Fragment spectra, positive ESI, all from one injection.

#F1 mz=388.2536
major [> 30 %]	89.0604 [C4H9O2+ (*CCOCCO)] 133.0855 [C6H13O3+ (*CCOCCOCCO)]
moderate [5–30 %]	90.0655 134.0886 177.1112 [C8H17O4+ (*CCOCCOCCOCCO)] 221.1392 283.1739 [C12H27O7+ (*OCCOCCOCCOCCOCCOCCO)] 371.2274 [C16H35O9+ loss of NH3] 372.2283
minor [≤ 5 %]	107.0703 [C4H11O3+ (*OCCOCCO)] 131.0719 137.0956 [C9H13O+]
ID: [M+NH4]+ of C16H34O9, probably Octaethylene glycol, OCCOCCOCCOCCOCCOCCOCCOCCO. Confidence 0.89. Observed at 2.9 min.
Candidates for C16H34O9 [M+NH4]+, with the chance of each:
0.89 Octaethylene glycol, OCCOCCOCCOCCOCCOCCOCCOCCO
0.11 something else

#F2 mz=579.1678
major [> 30 %]	337.1028 579.1661 [C29H31N4O5S2+ precursor]
moderate [5–30 %]	181.0483 233.0743 [C12H13N2OS+] 261.1038 262.1146 263.0876 265.1016 265.1407 267.1214 267.1536 338.1046 365.0882 365.1353 366.1417
ID: Tentative composition C29H31N4O5S2+. Confidence 0.61. Observed at 2.9 min.
Candidates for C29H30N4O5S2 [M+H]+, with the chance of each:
0.07 CC(C)c1ccccc1-n1c(SCC(=O)Nc2ccc(S(=O)(=O)N3CCOCC3)cc2)nc2ccccc2c1=O
0.03 CC(C)c1ccc(-n2c(SCC(=O)Nc3ccc(S(=O)(=O)N4CCOCC4)cc3)nc3ccccc3c2=O)cc1
0.90 something else

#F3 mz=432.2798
major [> 30 %]	89.0603 [C4H9O2+ (*CCOCCO)] 133.0860 [C6H13O3+ (*CCOCCOCCO)] 177.1120 [C8H17O4+ (*CCOCCOCCOCCO)]
moderate [5–30 %]	134.0899 221.1373 [C10H21O5+ (*CCOCCOCCOCCOCCO)] 231.0514 249.0661 415.2543 [C18H39O10+ loss of NH3]
minor [≤ 5 %]	87.0457 90.0660 117.0902 151.0359 178.1143 195.1229 213.0486 225.1098 265.1639 283.1733 327.2005 [C14H31O8+ (*OCCOCCOCCOCCOCCOCCOCCO)]
ID: [M+NH4]+ of C18H38O10, probably Nonaethylene glycol, OCCOCCOCCOCCOCCOCCOCCOCCOCCO. Confidence 0.86. Observed at 3.0 min.
Candidates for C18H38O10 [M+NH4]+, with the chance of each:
0.86 Nonaethylene glycol, OCCOCCOCCOCCOCCOCCOCCOCCOCCO
0.14 something else

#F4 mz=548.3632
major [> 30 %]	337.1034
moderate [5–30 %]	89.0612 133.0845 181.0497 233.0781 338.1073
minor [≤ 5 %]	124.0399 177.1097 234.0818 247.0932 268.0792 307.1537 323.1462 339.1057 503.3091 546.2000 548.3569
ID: The ion is C24H54NO12+. A better scan would help confirm this. Some main peaks are unassigned, so the spectrum may be mixed. Observed at 3.2 min.

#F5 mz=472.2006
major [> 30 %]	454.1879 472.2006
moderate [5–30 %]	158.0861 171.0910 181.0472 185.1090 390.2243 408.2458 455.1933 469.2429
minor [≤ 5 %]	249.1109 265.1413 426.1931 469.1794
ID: Precursor loses H2O to 454.1879. Ranked ion formulas (unconfirmed): C22H36NO6P2+, score 0.29. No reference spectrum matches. Observed at 3.3 min.

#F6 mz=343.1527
major [> 30 %]	105.0341 [C7H5O+] 163.0753 [C10H11O2+] 181.0494 [C9H9O4+]
moderate [5–30 %]	106.0374 109.0641 [C7H9O+] 140.0465 153.0515 159.0795 [C11H11O+] 164.0760 182.0539 247.0831 249.1066 341.1638 341.1903
ID: Likely Di(propylene glycol) dibenzoate, CC(COCC(C)OC(=O)c1ccccc1)OC(=O)c1ccccc1 or a close isomer (C20H22O5, [M+H]+). Confidence 0.71. Observed at 3.3 min.
Candidates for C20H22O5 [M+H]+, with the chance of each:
0.31 Di(propylene glycol) dibenzoate, CC(COCC(C)OC(=O)c1ccccc1)OC(=O)c1ccccc1
0.19 2-(2-benzoyloxypropoxy)propyl benzoate, CC(COC(=O)c1ccccc1)OCC(C)OC(=O)c1ccccc1
0.09 3-(3-benzoyloxypropoxy)propyl benzoate, O=C(OCCCOCCCOC(=O)c1ccccc1)c1ccccc1
0.07 3-(2-benzoyloxypropoxy)propyl benzoate, CC(COCCCOC(=O)c1ccccc1)OC(=O)c1ccccc1
0.34 something else

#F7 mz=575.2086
major [> 30 %]	575.2070 [C27H36NaO12+ precursor]
moderate [5–30 %]	249.1102 250.1152 337.1028 [C18H18NaO5+] 365.1345 [C20H22NaO5+] 495.1523 [C23H27O12+ loss of C4H9Na]
minor [≤ 5 %]	159.0792 167.0697 [C9H11O3+] 181.0507 [C9H9O4+] 233.0765 [C11H14NaO4+] 251.1143 261.1070 [C13H18NaO4+] 265.0988 265.1414 277.0901 307.1502 338.1053 354.1203 363.1268 366.1375 440.1559 443.1634 [C22H28NaO8+] 477.1426 [C23H25O11+ loss of C4H11NaO] 480.1316 496.1516 560.1795 561.1960 [C26H34NaO12+ loss of CH2] 572.3230
ID: Likely Lyoniside, COc1cc(C2c3c(cc(OC)c(O)c3OC)CC(CO)C2COC2OCC(O)C(O)C2O)cc(OC)c1O or a close isomer (C27H36O12, [M+Na]+). Confidence 0.87. Observed at 3.3 min.
Candidates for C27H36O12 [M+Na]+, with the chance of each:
0.42 Lyoniside, COc1cc(C2c3c(cc(OC)c(O)c3OC)CC(CO)C2COC2OCC(O)C(O)C2O)cc(OC)c1O
0.58 something else

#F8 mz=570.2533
major [> 30 %]	249.1110 [C14H17O4+]
moderate [5–30 %]	250.1143
minor [≤ 5 %]	159.0795 187.0763 219.0999 221.1158 233.1161 237.1102 251.1218 267.1238 495.1522
ID: C27H40NO12+; most likely C27H36O12 as [M+NH4]+. No structure assigned. Confidence 0.99. Observed at 3.3 min.
Candidates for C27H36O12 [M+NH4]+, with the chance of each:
0.30 Lyoniside, COc1cc(C2c3c(cc(OC)c(O)c3OC)CC(CO)C2COC2OCC(O)C(O)C2O)cc(OC)c1O
0.70 something else

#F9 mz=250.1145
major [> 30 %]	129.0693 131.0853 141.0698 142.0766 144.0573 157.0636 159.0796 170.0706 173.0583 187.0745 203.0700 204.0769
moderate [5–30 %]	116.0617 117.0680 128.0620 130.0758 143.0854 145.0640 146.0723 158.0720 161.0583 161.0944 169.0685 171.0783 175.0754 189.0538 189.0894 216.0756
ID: Tentative composition C14H17O4+. What was isolated is the M+1 isotope of that ion. Confidence 0.74. Observed at 3.3 min.

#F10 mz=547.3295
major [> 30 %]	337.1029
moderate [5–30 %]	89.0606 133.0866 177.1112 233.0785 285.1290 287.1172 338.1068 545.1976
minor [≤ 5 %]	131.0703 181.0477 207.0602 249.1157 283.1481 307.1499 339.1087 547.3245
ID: The ion is C24H51O13+. Some main peaks are unassigned, so the spectrum may be mixed. Observed at 3.3 min.

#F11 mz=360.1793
major [> 30 %]	105.0338 [C7H5O+] 163.0755 [C10H11O2+]
moderate [5–30 %]	106.0366 164.0753 167.0703 [C9H11O3+] 181.0501 [C9H9O4+] 225.0934 255.1020 [C16H15O3+] 259.0862 270.0854 283.0947 [C17H15O4+ loss of C3H11NO] 285.1105 [C17H17O4+ loss of C3H9NO]
minor [≤ 5 %]	125.0608 [C7H9O2+] 151.0759 [C9H11O2+] 181.0841 [C10H13O3+]
ID: [M+NH4]+ of C20H22O5; best candidate, uncertain: Di(propylene glycol) dibenzoate, CC(COCC(C)OC(=O)c1ccccc1)OC(=O)c1ccccc1. Class: Benzene and substituted derivatives. Confidence 0.60. Observed at 3.4 min.
Candidates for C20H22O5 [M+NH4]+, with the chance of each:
0.60 Di(propylene glycol) dibenzoate, CC(COCC(C)OC(=O)c1ccccc1)OC(=O)c1ccccc1
0.14 2-(2-benzoyloxypropoxy)propyl benzoate, CC(COC(=O)c1ccccc1)OCC(C)OC(=O)c1ccccc1
0.06 2-(1-benzoyloxypropan-2-yloxy)propyl benzoate, CC(COC(=O)c1ccccc1)OC(C)COC(=O)c1ccccc1
0.04 3-(3-benzoyloxypropoxy)propyl benzoate, O=C(OCCCOCCCOC(=O)c1ccccc1)c1ccccc1
0.16 something else

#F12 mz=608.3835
major [> 30 %]	89.0604 [C4H9O2+ (*CCOCCO)] 133.0855 [C6H13O3+ (*CCOCCOCCO)] 177.1118 [C8H17O4+ (*CCOCCOCCOCCO)] 267.1552
moderate [5–30 %]	87.0437 [C4H7O2+] 134.0898 175.0971 [C8H15O4+] 221.1372 [C10H21O5+ (*CCOCCOCCOCCOCCO)] 265.1635 [C12H25O6+ (*CCOCCOCCOCCOCCOCCO)] 268.1591 291.1194 293.1354 [C16H21O5+] 337.1002 [C9H21O13+] 365.1345 591.3574 [C26H55O14+ loss of NH3] 592.3611 608.3839 [C26H58NO14+ precursor]
minor [≤ 5 %]	131.0685 [C6H11O3+] 178.1159 181.0488 283.1736 295.1525 309.1848 327.1973 353.2174 366.1501 441.2647 503.3057
ID: [M+NH4]+ of C26H54O14, probably HO-PEG13-OH, OCCOCCOCCOCCOCCOCCOCCOCCOCCOCCOCCOCCOCCO. Confidence 0.71. Observed at 3.4 min.
Candidates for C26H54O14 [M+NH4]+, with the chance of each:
0.71 HO-PEG13-OH, OCCOCCOCCOCCOCCOCCOCCOCCOCCOCCOCCOCCOCCO
0.29 something else

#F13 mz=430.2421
major [> 30 %]	216.1219 [C10H18NO4+]
moderate [5–30 %]	115.0407 123.1148 [C9H15+] 159.0643 [C7H11O4+ (*CCOC(=O)CCC(=O)OC)] 167.0699 [C9H11O3+] 217.1237 263.0793 301.0934 [C13H17O8+] 319.1067 430.2395 [C21H36NO8+ precursor]
minor [≤ 5 %]	81.0716 99.0417 102.0918 105.0335 160.0674 176.0915 227.0547 [C10H11O6+] 242.1364 [C12H20NO4+] 267.0807 320.1091 427.2599
ID: [M+H]+ of C21H35NO8, probably COC(=O)CCC(=O)OCCN1C(C)(C)CC(OC(=O)CCC(=O)OC)CC1(C)C. Confidence 0.76. Observed at 3.5 min.
Candidates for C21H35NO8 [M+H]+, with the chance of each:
0.76 COC(=O)CCC(=O)OCCN1C(C)(C)CC(OC(=O)CCC(=O)OC)CC1(C)C
0.24 something else

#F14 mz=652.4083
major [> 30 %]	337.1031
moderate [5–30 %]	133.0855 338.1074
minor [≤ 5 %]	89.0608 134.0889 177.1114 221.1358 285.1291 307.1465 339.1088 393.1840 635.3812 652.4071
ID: Tentative composition C28H62NO15+. Observed at 3.5 min.

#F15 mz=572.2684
major [> 30 %]	167.0697 [C9H11O3+]
moderate [5–30 %]	163.0741 [C10H11O2+] 168.0748 181.0851 [C10H13O3+] 193.0845 [C11H13O3+] 233.1163 [C14H17O3+] 237.1115 [C13H17O4+] 261.1086 [C15H17O4+] 307.1519 [C17H23O5+] 337.0994 355.1511 365.1331 387.1779 405.1880 [C22H29O7+]
minor [≤ 5 %]	151.0371 161.0589 [C10H9O2+] 177.0898 179.0718 181.0481 [C9H9O4+] 194.0874 249.1093 319.1068 323.1245 338.1088 356.1577 [C13H26NO10+] 388.1794 406.1938 569.3092
ID: [M+NH4]+ of C27H38O12; a weak lead is Ssioriside, COc1cc(CC(CO)C(COC2OCC(O)C(O)C2O)Cc2cc(OC)c(O)c(OC)c2)cc(OC)c1O or something close to it. Confidence 0.52. Observed at 3.5 min.
Candidates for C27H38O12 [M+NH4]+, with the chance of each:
0.37 Ssioriside, COc1cc(CC(CO)C(COC2OCC(O)C(O)C2O)Cc2cc(OC)c(O)c(OC)c2)cc(OC)c1O
0.63 something else

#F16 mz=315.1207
major [> 30 %]	105.0341 [C7H5O+] 149.0592 [C9H9O2+]
moderate [5–30 %]	150.0615 245.0680 263.0770
minor [≤ 5 %]	95.0499 106.0375 167.0314 227.0591 246.0728 264.0806
ID: [M+H]+ of C18H18O5; best candidate, uncertain: Diethylene glycol dibenzoate, O=C(OCCOCCOC(=O)c1ccccc1)c1ccccc1. A better scan would help confirm this. Confidence 0.67. Observed at 3.5 min.
Candidates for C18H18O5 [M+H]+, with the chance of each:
0.67 Diethylene glycol dibenzoate, O=C(OCCOCCOC(=O)c1ccccc1)c1ccccc1
0.33 something else

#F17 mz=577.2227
major [> 30 %]	577.2225 [C27H38NaO12+ precursor]
moderate [5–30 %]	151.0383 [C8H7O3+] 337.1020 [C18H18NaO5+] 365.1346 [C20H22NaO5+] 393.1861
minor [≤ 5 %]	167.0691 240.0774 245.0744 261.1092 263.0781 [C10H15O8+] 265.1374 [C13H22NaO4+] 267.0888 [C13H15O6+] 267.1498 305.1395 [C17H21O5+] 338.1088 366.1252 387.1694 389.1846 391.1731 394.1884 415.1647 445.1743 [C20H29O11+] 479.1634 541.1705 542.1779 575.2123
ID: [M+Na]+ of C27H38O12; a weak lead is Ssioriside, COc1cc(CC(CO)C(COC2OCC(O)C(O)C2O)Cc2cc(OC)c(O)c(OC)c2)cc(OC)c1O or something close to it. Class: Lignan glycosides. This ion alone may not settle the call. Confidence 0.51. Observed at 3.5 min.

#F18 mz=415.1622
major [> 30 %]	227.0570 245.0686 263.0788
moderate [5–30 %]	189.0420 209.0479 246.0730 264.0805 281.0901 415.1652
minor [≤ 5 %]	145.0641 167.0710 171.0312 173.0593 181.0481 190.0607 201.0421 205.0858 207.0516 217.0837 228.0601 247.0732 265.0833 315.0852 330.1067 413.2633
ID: Tentative composition C19H27O10+. May be an in-source fragment. Observed at 3.5 min.

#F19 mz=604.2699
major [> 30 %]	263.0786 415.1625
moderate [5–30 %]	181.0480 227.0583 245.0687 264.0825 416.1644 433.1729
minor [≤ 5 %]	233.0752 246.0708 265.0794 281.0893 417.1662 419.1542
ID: Tentative composition C30H39N5NaO7+. This ion alone may not settle the call. Confidence 0.74. Observed at 3.6 min.

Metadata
Organism or sample type: Homo sapiens
Mass spectrometer: maXis
Preparation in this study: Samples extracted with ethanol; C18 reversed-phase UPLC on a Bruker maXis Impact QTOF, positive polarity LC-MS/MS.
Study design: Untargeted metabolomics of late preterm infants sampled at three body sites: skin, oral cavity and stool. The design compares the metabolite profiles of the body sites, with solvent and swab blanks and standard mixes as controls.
Method: C18 RP-UPLC maXis Impact positive mode
Clinical group: healthy late preterm infant
Material: skin swab
